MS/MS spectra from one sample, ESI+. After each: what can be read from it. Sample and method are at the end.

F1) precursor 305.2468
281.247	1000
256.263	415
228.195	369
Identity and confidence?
Ion formula probably C20H33O2+. tR 16.3 min.

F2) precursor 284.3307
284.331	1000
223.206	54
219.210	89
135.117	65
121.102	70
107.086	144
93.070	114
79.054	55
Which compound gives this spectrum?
Ion formula probably C19H42N+. tR 14.2 min.

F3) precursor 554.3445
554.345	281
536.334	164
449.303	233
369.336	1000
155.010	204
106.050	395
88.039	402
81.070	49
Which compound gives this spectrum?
Neutral losses: H2O to 536.334. Probably LPS 20:0, C26H52NO9P, as [M+H]+. Estimated probability 0.90. tR 14.9 min.

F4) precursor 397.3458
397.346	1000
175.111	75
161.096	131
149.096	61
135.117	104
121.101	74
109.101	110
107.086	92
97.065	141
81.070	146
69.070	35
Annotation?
Likely formula C28H44O ([M+H]+, ion C28H45O+). Estimated probability 0.78. tR 21.0 min.
Candidates for C28H44O [M+H]+, with the chance of each: CC1=CC2=CC(=O)CCC2(C)C2CCC3(C)C(C(C)CCCC(C)C)CCC3C12, p=0.08; CC(C)C(C)CCC(C)C1CCC2C3C=CC4=CC(=O)CCC4(C)C3CCC12C (in silico), p=0.06; CCC(C)CCCC(C)C1CCC2C3C=CC4=CC(=O)CCC4(C)C3CCC12C, p=0.05; not listed, p=0.81

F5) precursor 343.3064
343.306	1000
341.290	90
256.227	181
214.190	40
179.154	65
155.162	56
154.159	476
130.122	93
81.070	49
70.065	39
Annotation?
Fragments with one fitting formula: 154.159 C10H20N+, 81.070 C6H9+, 70.065 C4H8N+. Tentative formulas, best first: C18H39N4O2+ (score 0.43, explains 92%). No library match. tR 7.4 min.

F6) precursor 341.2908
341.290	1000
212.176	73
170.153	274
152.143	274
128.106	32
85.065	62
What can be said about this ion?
Fragments with one fitting formula: 152.143 C10H18N+. Tentative formulas, best first: C18H37N4O2+ (score 0.54, explains 100%). Top candidate: [M+H]+ of C18H36N4O2. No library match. tR 7.9 min.

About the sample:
Sample origin: Montastraea cavernosa
Acquired on: impact II
Preparation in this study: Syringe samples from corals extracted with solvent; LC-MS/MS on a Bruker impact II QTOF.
Sample: treatment: control paste; material: coral syringe sample
Dataset: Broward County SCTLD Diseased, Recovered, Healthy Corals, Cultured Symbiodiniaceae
